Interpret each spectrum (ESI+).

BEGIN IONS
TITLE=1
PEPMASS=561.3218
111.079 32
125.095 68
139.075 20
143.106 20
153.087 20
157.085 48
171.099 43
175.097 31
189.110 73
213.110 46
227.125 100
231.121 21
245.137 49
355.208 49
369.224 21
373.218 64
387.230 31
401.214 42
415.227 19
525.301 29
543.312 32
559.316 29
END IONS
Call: Best ion formula, uncertain: C28H49O11+. RT = 333 s.
Peak assignments: 111.079: C7H11O+; 125.095: C8H13O+; 139.075: C8H11O2+; 143.106: C8H15O2+; 157.085: C8H13O3+; 171.099: C9H15O3+; 175.097: C8H15O4+; 189.110: C9H17O4+; 213.110: C11H17O4+; 227.125: C12H19O4+; 231.121: C11H19O5+; 245.137: C12H21O5+; 355.208: C19H31O6+; 369.224: C20H33O6+ (C8H16O5 lost); 373.218: C19H33O7+ (C9H16O4 lost); 401.214: C20H33O8+ (C8H16O3 lost); 525.301: C28H45O9+ (2 H2O lost); 543.312: C28H47O10+ (H2O lost)

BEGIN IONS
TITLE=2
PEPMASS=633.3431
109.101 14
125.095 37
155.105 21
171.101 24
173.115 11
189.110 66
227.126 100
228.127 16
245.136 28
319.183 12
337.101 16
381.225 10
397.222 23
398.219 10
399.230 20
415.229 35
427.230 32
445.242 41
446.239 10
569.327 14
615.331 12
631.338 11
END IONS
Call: Best ion formula, uncertain: C31H53O13+. RT = 335 s.
Peak assignments: 109.101: C8H13+; 125.095: C8H13O+; 155.105: C9H15O2+; 171.101: C9H15O3+; 173.115: C9H17O3+; 189.110: C9H17O4+; 227.126: C12H19O4+; 245.136: C12H21O5+; 381.225: C21H33O6+; 397.222: C21H33O7+; 415.229: C21H35O8+; 427.230: C22H35O8+; 445.242: C22H37O9+ (C9H16O4 lost); 569.327: C30H49O10+ (CH2O2 + H2O lost); 615.331: C31H51O12+ (H2O lost)

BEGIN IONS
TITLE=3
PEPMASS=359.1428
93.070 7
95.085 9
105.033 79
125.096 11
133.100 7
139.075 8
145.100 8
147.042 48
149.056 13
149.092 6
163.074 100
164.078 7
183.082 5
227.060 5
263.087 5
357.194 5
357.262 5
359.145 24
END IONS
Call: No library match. Tentative formulas, best first: C15H23N2O8+, score 0.11. Fragments with one fitting formula: 93.070 C7H9+. RT = 336 s

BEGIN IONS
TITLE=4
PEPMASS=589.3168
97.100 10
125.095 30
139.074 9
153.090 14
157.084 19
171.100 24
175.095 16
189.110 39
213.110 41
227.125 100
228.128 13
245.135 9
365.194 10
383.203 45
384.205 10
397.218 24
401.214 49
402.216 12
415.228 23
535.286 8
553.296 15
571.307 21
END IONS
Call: Best ion formula, uncertain: C29H49O12+. RT = 338 s.
Peak assignments: 97.100: C7H13+; 125.095: C8H13O+; 139.074: C8H11O2+; 153.090: C9H13O2+; 157.084: C8H13O3+; 171.100: C9H15O3+; 175.095: C8H15O4+; 189.110: C9H17O4+; 213.110: C11H17O4+; 227.125: C12H19O4+; 245.135: C12H21O5+; 365.194: C20H29O6+; 383.203: C20H31O7+; 397.218: C21H33O7+ (C8H16O5 lost); 401.214: C20H33O8+ (C9H16O4 lost); 415.228: C21H35O8+ (C8H14O4 lost); 535.286: C29H43O9+ (3 H2O lost); 553.296: C29H45O10+ (2 H2O lost); 571.307: C29H47O11+ (H2O lost)

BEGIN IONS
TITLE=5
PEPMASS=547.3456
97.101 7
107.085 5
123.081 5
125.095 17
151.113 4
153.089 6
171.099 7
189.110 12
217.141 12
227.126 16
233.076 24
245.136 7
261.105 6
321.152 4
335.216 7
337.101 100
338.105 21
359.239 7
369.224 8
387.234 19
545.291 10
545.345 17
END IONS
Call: Best ion formula, uncertain: C28H51O10+. This scan alone may not settle the call. RT = 339 s

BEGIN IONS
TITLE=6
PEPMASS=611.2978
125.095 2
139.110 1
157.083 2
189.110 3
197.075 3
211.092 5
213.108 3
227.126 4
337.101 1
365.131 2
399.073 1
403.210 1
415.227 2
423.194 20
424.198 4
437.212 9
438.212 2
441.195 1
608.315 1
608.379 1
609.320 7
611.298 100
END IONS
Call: Best ion formula, uncertain: C29H48NaO12+. RT = 340 s.
Peak assignments: 157.083: C6H14NaO3+; 211.092: C9H16NaO4+; 213.108: C9H18NaO4+; 403.210: C21H32NaO6+; 423.194: C20H32NaO8+ (C9H16O4 lost); 611.298: C29H48NaO12+ (precursor)

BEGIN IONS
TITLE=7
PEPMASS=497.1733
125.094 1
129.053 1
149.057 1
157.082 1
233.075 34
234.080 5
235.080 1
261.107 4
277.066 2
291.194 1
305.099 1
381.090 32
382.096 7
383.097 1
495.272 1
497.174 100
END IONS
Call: The ion is C25H30NaO9+. This scan alone may not settle the call. RT = 341 s

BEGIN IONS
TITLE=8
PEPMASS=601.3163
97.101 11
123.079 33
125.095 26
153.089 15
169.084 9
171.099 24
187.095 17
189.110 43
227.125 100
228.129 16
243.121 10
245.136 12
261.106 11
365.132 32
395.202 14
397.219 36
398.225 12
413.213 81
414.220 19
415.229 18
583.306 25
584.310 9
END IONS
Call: Ion C30H49O12+, likely [M+H]+ of C30H48O12; structure open. RT = 341 s.
Peak assignments: 97.101: C7H13+; 123.079: C8H11O+; 125.095: C8H13O+; 153.089: C9H13O2+; 169.084: C9H13O3+; 187.095: C9H15O4+; 189.110: C9H17O4+; 227.125: C12H19O4+; 243.121: C12H19O5+; 245.136: C12H21O5+; 395.202: C21H31O7+; 397.219: C21H33O7+; 413.213: C21H33O8+ (C9H16O4 lost); 415.229: C21H35O8+ (C9H14O4 lost); 583.306: C30H47O11+ (H2O lost)

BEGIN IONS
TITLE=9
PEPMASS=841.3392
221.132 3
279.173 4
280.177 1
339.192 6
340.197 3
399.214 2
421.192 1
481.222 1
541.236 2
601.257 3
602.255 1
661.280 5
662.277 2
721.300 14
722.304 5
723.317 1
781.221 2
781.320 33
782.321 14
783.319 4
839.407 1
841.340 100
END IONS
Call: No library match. Formula: undetermined. Precursor loses C2H4O2 to 781.320, C6H12O6 to 661.280. RT = 342 s

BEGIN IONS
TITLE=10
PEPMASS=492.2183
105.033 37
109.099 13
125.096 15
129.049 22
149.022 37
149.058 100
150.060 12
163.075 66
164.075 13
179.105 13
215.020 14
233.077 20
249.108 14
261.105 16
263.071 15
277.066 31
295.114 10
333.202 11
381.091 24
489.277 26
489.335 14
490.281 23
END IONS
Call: Ion C25H34NO9+, likely [M+NH4]+ of C25H30O9; structure open. This ion alone may not settle the call. RT = 344 s.
Peak assignments: 105.033: C7H5O+; 109.099: C8H13+; 125.096: C8H13O+; 149.022: C8H5O3+; 149.058: C9H9O2+; 163.075: C10H11O2+; 179.105: C11H15O2+; 215.020: C8H7O7+; 263.071: C17H11O3+; 295.114: C15H19O6+ (C10H15NO3 lost); 333.202: C20H29O4+ (C5H5NO5 lost)

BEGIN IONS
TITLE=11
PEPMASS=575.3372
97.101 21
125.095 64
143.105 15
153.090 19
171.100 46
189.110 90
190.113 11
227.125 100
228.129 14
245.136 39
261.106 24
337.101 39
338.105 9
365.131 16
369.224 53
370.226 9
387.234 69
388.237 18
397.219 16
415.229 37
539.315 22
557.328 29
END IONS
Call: Best ion formula, uncertain: C29H51O11+. RT = 344 s.
Peak assignments: 97.101: C7H13+; 125.095: C8H13O+; 143.105: C8H15O2+; 153.090: C9H13O2+; 171.100: C9H15O3+; 189.110: C9H17O4+; 227.125: C12H19O4+; 245.136: C12H21O5+; 369.224: C20H33O6+; 387.234: C20H35O7+ (C9H16O4 lost); 397.219: C21H33O7+ (C8H18O4 lost); 415.229: C21H35O8+ (C8H16O3 lost); 539.315: C29H47O9+ (2 H2O lost); 557.328: C29H49O10+ (H2O lost)

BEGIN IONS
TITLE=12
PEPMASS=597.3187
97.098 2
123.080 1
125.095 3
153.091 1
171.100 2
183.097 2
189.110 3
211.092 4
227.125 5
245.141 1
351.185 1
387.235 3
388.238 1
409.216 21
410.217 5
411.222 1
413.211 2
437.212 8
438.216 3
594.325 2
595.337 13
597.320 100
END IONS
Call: Best ion formula, uncertain: C29H50NaO11+. RT = 345 s.
Peak assignments: 153.091: C9H13O2+; 189.110: C9H17O4+; 211.092: C9H16NaO4+; 245.141: C12H21O5+; 409.216: C20H34NaO7+ (C9H16O4 lost); 413.211: C19H34NaO8+ (C10H16O3 lost); 437.212: C21H34NaO8+ (C8H16O3 lost); 597.320: C29H50NaO11+ (precursor)

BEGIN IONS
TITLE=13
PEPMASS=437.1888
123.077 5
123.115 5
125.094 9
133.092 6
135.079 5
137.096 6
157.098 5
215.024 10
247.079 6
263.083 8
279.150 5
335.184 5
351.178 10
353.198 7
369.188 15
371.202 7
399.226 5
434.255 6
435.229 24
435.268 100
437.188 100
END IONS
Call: Best ion formula, uncertain: C24H30NaO6+. This scan alone may not settle the call. RT = 349 s

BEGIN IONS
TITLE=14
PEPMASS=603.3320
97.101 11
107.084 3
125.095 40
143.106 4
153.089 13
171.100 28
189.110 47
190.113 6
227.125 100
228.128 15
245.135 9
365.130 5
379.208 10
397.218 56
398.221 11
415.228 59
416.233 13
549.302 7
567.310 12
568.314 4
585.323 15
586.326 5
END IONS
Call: Best ion formula, uncertain: C30H51O12+. This ion alone may not settle the call. RT = 351 s.
Peak assignments: 97.101: C7H13+; 125.095: C8H13O+; 143.106: C8H15O2+; 153.089: C9H13O2+; 171.100: C9H15O3+; 189.110: C9H17O4+; 227.125: C12H19O4+; 245.135: C12H21O5+; 379.208: C21H31O6+; 397.218: C21H33O7+; 415.228: C21H35O8+ (C9H16O4 lost); 549.302: C30H45O9+ (3 H2O lost); 567.310: C30H47O10+ (2 H2O lost); 585.323: C30H49O11+ (H2O lost)

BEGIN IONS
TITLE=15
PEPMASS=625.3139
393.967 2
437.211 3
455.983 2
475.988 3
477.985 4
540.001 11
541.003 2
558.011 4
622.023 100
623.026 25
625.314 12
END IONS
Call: Best ion formula, uncertain: C30H50NaO12+. This scan alone may not settle the call. Some main peaks are unassigned, so the spectrum may be mixed. RT = 351 s

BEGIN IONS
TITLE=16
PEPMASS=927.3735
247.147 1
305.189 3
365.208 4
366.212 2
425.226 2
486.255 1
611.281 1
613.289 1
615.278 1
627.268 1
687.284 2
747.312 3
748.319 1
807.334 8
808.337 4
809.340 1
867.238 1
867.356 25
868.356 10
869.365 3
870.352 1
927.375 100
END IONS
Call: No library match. Formula: undetermined. Precursor loses C2H4O2 to 867.356, C6H12O6 to 747.312. RT = 353 s

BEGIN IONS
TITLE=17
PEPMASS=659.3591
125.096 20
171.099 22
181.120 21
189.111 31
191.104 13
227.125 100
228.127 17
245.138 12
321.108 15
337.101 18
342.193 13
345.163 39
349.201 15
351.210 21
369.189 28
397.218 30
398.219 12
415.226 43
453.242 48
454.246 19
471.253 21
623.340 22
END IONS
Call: Best ion formula, uncertain: C33H55O13+. This scan alone may not settle the call. RT = 353 s.
Peak assignments: 125.096: C8H13O+; 189.111: C9H17O4+; 191.104: C12H15O2+; 227.125: C12H19O4+; 245.138: C12H21O5+; 321.108: C20H17O4+; 345.163: C27H21+; 349.201: C20H29O5+; 351.210: C27H27+; 369.189: C19H29O7+; 397.218: C21H33O7+; 471.253: C24H39O9+ (C9H16O4 lost); 623.340: C33H51O11+ (2 H2O lost)

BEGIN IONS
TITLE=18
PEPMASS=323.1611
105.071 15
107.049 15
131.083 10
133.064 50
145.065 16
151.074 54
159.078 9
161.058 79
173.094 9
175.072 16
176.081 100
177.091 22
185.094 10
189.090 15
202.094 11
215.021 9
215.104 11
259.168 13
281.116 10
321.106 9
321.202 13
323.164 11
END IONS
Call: Best ion formula, uncertain: C21H23O3+. This scan alone may not settle the call. RT = 354 s.
Peak assignments: 105.071: C8H9+; 107.049: C7H7O+; 133.064: C9H9O+ (C12H14O2 lost); 145.065: C10H9O+ (C11H14O2 lost); 151.074: C9H11O2+ (C12H12O lost); 159.078: C11H11O+ (C10H12O2 lost); 161.058: C10H9O2+ (C11H14O lost); 177.091: C11H13O2+ (C10H10O lost); 185.094: C13H13O+ (C8H10O2 lost); 189.090: C12H13O2+ (C9H10O lost); 215.104: C14H15O2+ (C7H8O lost); 281.116: C18H17O3+ (C3H6 lost); 323.164: C21H23O3+ (precursor)

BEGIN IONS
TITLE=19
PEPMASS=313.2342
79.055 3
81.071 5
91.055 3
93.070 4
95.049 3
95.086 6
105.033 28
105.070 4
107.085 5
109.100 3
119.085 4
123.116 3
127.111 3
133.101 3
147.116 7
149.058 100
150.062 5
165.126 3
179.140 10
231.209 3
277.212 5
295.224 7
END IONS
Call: The ion is C18H33O4+. This scan alone may not settle the call. RT = 354 s.
Peak assignments: 81.071: C6H9+; 95.086: C7H11+; 105.033: C7H5O+; 107.085: C8H11+; 119.085: C9H11+ (C9H22O4 lost); 147.116: C11H15+ (C7H18O4 lost); 149.058: C9H9O2+ (C9H24O2 lost); 295.224: C18H31O3+ (H2O lost)

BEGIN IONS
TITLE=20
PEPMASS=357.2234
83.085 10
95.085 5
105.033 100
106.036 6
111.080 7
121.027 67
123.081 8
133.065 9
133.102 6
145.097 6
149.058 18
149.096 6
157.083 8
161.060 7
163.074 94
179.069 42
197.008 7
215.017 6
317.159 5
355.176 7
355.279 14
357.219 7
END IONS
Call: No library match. Formula: undetermined. Fragments with one fitting formula: 83.085 C6H11+. RT = 356 s

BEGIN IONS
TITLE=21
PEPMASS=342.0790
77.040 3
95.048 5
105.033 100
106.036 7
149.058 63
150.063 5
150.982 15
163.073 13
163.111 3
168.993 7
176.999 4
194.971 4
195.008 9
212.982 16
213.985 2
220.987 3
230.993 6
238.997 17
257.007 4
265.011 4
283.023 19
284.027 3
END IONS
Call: Likely calcium adduct ion: CaC17H19N2OCl+. RT = 361 s

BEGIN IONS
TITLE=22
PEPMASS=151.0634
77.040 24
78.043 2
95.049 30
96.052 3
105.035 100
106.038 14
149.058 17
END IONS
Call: The ion is C6H7N4O+. This scan alone may not settle the call. Some main peaks are unassigned, so the spectrum may be mixed. RT = 361 s

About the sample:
Organism: Homo sapiens
Acquired on: maXis
Preparation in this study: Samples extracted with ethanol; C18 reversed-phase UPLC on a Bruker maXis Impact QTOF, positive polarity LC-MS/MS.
Material: oral cavity swab
Clinical group: healthy late preterm infant
Method: C18 RP-UPLC maXis Impact positive mode
